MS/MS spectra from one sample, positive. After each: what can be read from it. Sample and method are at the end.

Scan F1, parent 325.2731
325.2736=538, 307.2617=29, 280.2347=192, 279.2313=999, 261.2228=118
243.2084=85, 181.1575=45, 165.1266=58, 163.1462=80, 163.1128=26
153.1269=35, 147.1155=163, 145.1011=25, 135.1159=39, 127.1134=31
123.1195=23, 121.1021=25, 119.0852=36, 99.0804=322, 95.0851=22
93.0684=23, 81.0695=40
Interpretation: Tentatively the lipid FA 18:2;O ethyl ester (C20H36O3, [M+H]+). Eluted at 617 s.
Assigned peaks: 325.2736 precursor | 279.2313 C18H31O2+ (loss of C2H6O) | 181.1575 C12H21O+ | 165.1266 C11H17O+ | 147.1155 C11H15+ | 99.0804 C6H11O+

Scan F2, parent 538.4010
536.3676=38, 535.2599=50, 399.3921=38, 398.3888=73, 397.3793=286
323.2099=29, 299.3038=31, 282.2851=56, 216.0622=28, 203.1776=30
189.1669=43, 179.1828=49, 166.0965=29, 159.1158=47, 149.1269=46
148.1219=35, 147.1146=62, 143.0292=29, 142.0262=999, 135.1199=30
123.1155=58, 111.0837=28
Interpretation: Tentatively CCC(CCC(C)C1CCC2C3CC=C4CC(OP(=O)(O)OCCN)CCC4(C)C3CCC12C)C(C)C or a related isomer (C31H56NO4P, [M+H]+). A better scan would help confirm this. Eluted at 612 s.
Candidates for C31H56NO4P [M+H]+, with the chance of each: CCC(CCC(C)C1CCC2C3CC=C4CC(OP(=O)(O)OCCN)CCC4(C)C3CCC12C)C(C)C: 0.13 | not listed: 0.87
Assigned peaks: 159.1158 C12H15+ | 142.0262 C2H9NO4P+ | 123.1155 C9H15+

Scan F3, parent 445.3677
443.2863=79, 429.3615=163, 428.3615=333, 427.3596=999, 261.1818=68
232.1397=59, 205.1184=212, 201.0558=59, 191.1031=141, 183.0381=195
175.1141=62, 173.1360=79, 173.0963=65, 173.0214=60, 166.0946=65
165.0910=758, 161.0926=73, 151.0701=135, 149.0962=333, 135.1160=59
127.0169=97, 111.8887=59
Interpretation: C29H49O3+; most likely C29H48O3 as [M+H]+. No structure assigned. Eluted at 605 s.

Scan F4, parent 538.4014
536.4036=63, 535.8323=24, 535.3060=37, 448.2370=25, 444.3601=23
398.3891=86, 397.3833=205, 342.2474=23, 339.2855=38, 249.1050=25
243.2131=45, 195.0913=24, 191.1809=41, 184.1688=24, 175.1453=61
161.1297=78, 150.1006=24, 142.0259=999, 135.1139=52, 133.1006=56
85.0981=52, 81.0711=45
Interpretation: [M+H]+ of C31H56NO4P; probably CCC(CCC(C)C1CCC2C3CC=C4CC(OP(=O)(O)OCCN)CCC4(C)C3CCC12C)C(C)C or a near isomer. Likely class: Steroids and steroid derivatives. A better scan would help confirm this. Eluted at 611 s.
Candidates for C31H56NO4P [M+H]+, with the chance of each: CCC(CCC(C)C1CCC2C3CC=C4CC(OP(=O)(O)OCCN)CCC4(C)C3CCC12C)C(C)C: 0.36 | not listed: 0.64
Assigned peaks: 397.3833 C29H49+ | 142.0259 C2H9NO4P+ | 133.1006 C10H13+

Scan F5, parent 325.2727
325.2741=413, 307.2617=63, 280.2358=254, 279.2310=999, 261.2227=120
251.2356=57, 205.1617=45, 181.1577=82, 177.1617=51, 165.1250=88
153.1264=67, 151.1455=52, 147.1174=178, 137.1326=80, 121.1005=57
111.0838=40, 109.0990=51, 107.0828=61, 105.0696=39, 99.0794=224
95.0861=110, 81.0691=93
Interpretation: Tentatively the lipid FA 18:2;O ethyl ester (C20H36O3, [M+H]+). Eluted at 615 s.
Assigned peaks: 325.2741 precursor | 307.2617 C20H35O2+ (loss of H2O) | 279.2310 C18H31O2+ (loss of C2H6O) | 251.2356 C17H31O+ (loss of C3H6O2) | 181.1577 C12H21O+ | 153.1264 C10H17O+ | 137.1326 C10H17+ | 121.1005 C9H13+ | 99.0794 C6H11O+ | 95.0861 C7H11+ | 81.0691 C6H9+

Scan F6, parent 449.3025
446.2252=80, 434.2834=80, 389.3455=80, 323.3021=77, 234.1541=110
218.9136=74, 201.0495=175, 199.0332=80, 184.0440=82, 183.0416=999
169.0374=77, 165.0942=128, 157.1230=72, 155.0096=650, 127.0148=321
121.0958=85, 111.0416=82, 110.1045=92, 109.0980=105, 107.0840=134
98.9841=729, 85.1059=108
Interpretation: Tentative composition C23H46O6P+. Eluted at 603 s.
Candidates for C23H45O6P [M+H]+, with the chance of each: CCCCCCCCC=CCCCCCCCC1OCC(COP(=O)(OC)OC)O1: 0.21 | not listed: 0.79
Assigned peaks: 183.0416 C5H12O5P+ | 155.0096 C3H8O5P+ | 127.0148 C2H8O4P+ | 98.9841 H4O4P+

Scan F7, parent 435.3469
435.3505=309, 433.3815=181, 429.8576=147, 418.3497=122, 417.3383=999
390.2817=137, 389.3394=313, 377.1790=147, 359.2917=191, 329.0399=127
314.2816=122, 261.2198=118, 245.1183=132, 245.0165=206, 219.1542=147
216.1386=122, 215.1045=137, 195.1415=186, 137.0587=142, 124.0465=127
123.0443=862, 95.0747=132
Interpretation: Tentative composition C27H47O4+. Eluted at 607 s.

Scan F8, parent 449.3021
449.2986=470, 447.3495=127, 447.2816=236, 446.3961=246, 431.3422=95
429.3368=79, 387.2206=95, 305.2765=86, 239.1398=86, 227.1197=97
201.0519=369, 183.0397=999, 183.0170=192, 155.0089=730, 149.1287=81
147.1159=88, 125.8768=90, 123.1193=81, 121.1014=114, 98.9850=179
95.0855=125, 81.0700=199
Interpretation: Tentative composition C23H46O6P+. Eluted at 610 s.

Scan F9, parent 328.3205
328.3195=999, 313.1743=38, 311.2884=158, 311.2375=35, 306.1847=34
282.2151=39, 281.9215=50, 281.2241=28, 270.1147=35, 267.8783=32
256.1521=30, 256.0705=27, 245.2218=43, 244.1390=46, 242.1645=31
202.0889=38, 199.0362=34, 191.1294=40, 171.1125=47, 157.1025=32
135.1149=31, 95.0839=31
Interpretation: Composition C20H42NO2+; not identified further. Eluted at 599 s.

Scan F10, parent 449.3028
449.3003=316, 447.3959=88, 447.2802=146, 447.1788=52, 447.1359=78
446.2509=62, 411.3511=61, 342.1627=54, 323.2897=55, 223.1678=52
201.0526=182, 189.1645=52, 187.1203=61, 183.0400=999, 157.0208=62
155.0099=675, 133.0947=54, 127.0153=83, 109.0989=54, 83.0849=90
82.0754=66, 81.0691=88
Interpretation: Small ions: 83.0849 C6H11+, 81.0691 C6H9+. No confident formula. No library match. Eluted at 611 s.

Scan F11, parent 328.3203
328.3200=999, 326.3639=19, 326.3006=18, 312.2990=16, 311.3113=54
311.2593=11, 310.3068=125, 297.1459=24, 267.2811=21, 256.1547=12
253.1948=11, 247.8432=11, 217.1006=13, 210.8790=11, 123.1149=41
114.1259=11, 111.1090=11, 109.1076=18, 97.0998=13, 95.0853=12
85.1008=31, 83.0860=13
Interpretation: Composition C20H42NO2+; not identified further. Eluted at 598 s.

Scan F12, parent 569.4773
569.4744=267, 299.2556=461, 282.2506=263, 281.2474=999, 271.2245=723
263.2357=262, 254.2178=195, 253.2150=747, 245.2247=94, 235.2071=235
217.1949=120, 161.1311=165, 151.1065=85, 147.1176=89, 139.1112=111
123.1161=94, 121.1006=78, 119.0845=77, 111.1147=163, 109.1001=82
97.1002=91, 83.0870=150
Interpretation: Small ions: 151.1065 C5H15N2O3+, 139.1112 C9H15O+, 123.1161 C9H15+, 121.1006 C9H13+, 119.0845 C9H11+, 109.1001 C8H13+, 97.1002 C7H13+. No confident formula. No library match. Eluted at 608 s.

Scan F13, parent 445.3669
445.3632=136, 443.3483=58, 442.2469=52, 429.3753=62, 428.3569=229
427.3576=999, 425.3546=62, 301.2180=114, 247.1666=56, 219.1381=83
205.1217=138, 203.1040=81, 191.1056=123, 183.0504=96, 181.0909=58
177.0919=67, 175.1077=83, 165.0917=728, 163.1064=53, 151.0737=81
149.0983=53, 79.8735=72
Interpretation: Tentative composition C29H49O3+. This ion alone may not settle the call. Eluted at 608 s.
Assigned peaks: 445.3632 precursor | 427.3576 C29H47O2+ (loss of H2O) | 219.1381 C14H19O2+ | 205.1217 C13H17O2+ | 191.1056 C12H15O2+

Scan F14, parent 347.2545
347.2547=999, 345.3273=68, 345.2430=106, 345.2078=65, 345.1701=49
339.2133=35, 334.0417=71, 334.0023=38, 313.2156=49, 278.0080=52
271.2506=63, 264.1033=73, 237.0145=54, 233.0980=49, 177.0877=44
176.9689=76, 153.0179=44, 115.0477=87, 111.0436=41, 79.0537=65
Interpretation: Composition C20H36NaO3+; not identified further. This ion alone may not settle the call. Eluted at 610 s.

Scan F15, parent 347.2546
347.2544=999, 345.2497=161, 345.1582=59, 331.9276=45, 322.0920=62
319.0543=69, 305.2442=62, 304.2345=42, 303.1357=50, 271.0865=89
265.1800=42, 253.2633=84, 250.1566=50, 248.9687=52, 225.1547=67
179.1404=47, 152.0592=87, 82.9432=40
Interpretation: Tentative composition C20H36NaO3+. This ion alone may not settle the call. Eluted at 608 s.

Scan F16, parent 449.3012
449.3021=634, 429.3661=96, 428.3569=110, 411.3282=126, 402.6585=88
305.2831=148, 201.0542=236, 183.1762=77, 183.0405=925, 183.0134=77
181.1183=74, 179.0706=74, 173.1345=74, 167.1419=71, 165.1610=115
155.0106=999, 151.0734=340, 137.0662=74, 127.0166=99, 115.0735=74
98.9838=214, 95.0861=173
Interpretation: No confident formula. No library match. Eluted at 605 s.

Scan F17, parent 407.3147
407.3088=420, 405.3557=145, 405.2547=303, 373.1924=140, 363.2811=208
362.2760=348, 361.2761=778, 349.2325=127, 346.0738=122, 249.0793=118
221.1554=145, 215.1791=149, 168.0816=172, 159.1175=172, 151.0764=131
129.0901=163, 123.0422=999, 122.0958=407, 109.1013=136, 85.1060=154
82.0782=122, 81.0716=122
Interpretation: Tentative composition C25H43O4+. Much of the strong signal is not assigned to this ion. Eluted at 608 s.

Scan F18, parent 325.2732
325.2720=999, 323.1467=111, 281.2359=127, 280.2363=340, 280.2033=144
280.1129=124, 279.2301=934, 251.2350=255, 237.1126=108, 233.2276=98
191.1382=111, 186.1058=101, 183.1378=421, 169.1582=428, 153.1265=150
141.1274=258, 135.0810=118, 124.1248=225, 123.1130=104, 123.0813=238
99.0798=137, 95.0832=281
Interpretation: Tentative composition C20H37O3+. Eluted at 613 s.
Assigned peaks: 325.2720 precursor | 279.2301 C18H31O2+ (loss of C2H6O) | 251.2350 C17H31O+ (loss of C3H6O2) | 183.1378 C11H19O2+ | 169.1582 C11H21O+ | 153.1265 C10H17O+ | 141.1274 C9H17O+ | 135.0810 C9H11O+ | 99.0798 C6H11O+

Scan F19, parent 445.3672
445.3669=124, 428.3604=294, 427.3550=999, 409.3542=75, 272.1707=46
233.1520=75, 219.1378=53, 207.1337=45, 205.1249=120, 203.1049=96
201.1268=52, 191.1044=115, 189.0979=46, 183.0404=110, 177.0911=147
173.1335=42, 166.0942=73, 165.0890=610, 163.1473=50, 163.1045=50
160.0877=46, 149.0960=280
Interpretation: Tentative composition C29H49O3+. This ion alone may not settle the call. Eluted at 607 s.
Assigned peaks: 445.3669 precursor | 427.3550 C29H47O2+ (loss of H2O) | 233.1520 C15H21O2+ | 219.1378 C14H19O2+ | 201.1268 C14H17O+ | 177.0911 C11H13O2+ | 163.1473 C12H19+ | 149.0960 C10H13O+

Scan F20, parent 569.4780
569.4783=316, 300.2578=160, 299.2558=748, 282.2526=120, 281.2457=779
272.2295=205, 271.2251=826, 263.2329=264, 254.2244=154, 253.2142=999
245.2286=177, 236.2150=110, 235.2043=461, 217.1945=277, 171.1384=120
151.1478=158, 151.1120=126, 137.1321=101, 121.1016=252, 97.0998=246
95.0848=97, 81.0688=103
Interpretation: Tentative composition C34H65O6+. Eluted at 607 s.
Assigned peaks: 569.4783 precursor | 299.2558 C18H35O3+ | 281.2457 C18H33O2+ | 271.2251 C16H31O3+ | 253.2142 C16H29O2+ | 235.2043 C16H27O+ | 217.1945 C16H25+ | 171.1384 C10H19O2+ | 151.1478 C11H19+ | 151.1120 C10H15O+ | 137.1321 C10H17+ | 121.1016 C9H13+ | 95.0848 C7H11+ | 81.0688 C6H9+

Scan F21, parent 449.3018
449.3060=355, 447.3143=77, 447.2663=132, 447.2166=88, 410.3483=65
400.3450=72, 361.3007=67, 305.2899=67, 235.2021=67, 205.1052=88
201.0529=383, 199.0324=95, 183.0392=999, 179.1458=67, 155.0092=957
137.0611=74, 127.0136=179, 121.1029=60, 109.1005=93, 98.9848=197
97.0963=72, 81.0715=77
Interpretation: Small ions: 109.1005 C8H13+. No confident formula. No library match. Eluted at 602 s.

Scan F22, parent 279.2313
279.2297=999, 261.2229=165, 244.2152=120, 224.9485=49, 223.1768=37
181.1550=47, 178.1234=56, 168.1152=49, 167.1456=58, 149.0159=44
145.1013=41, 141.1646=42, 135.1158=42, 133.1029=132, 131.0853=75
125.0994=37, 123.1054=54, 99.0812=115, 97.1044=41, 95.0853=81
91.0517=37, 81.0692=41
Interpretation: Tentative composition C18H31O2+. Eluted at 616 s.

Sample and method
Sample origin: Mus musculus
Acquired on: maXis
Sample metadata: health: autism spectrum disorder model
Title: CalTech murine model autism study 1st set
